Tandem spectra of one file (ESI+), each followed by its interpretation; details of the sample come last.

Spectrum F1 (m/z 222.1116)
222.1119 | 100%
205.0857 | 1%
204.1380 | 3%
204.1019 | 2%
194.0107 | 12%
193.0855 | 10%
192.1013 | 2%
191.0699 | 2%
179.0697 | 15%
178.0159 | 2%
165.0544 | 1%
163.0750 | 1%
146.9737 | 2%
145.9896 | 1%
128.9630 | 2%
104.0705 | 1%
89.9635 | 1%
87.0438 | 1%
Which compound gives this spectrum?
[M+H]+ of C12H15NO3; best candidate, uncertain: hydrocotarnine, COc1c2c(cc3c1OCO3)CCN(C)C2. Likely class: Tetrahydroisoquinolines. It comes off at 10.6 min.
Peak assignments: 222.1119 C12H16NO3+ precursor | 205.0857 C12H13O3+ | 204.1019 C12H14NO2+ | 193.0855 C11H13O3+ | 192.1013 C11H14NO2+ | 191.0699 C11H11O3+ | 179.0697 C10H11O3+ | 165.0544 C9H9O3+ | 163.0750 C10H11O2+ | 104.0705 C4H10NO2+ | 87.0438 C4H7O2+
Ranked candidates for C12H15NO3 [M+H]+: hydrocotarnine, COc1c2c(cc3c1OCO3)CCN(C)C2: 0.53 | Anhalonine, COc1cc2c(c3c1OCO3)C(C)NCC2: 0.03 | none of these: 0.44

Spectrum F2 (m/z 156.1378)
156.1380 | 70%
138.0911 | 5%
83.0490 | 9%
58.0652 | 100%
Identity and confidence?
[M+H]+ of C9H17NO; a weak lead is Triacetonamine, CC1(C)CC(=O)CC(C)(C)N1 or something close to it. Likely class: Piperidines. It comes off at 10.6 min.
Peak assignments: 156.1380 C9H18NO+ precursor | 83.0490 C5H7O+ | 58.0652 C3H8N+
Ranked candidates for C9H17NO [M+H]+: Triacetonamine, CC1(C)CC(=O)CC(C)(C)N1: 0.44 | none of these: 0.56

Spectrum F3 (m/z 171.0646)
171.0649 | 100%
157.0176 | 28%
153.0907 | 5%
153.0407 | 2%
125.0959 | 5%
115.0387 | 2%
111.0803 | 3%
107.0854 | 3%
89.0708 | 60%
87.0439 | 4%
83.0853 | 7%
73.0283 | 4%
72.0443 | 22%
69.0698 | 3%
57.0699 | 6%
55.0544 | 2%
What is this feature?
Best ion formula, uncertain: C8H11O4+. Another ion of the same compound would help confirm this. It comes off at 10.7 min.

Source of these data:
MS platform: Q Exactive HF
Study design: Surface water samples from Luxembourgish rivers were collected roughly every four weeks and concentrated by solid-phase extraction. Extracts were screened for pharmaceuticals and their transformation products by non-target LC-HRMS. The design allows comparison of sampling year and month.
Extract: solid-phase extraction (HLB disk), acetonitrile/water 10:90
Setting: river, Luxembourg monitoring
Method: LC-HRMS Q Exactive HF, positive mode
Material: river surface water
Title: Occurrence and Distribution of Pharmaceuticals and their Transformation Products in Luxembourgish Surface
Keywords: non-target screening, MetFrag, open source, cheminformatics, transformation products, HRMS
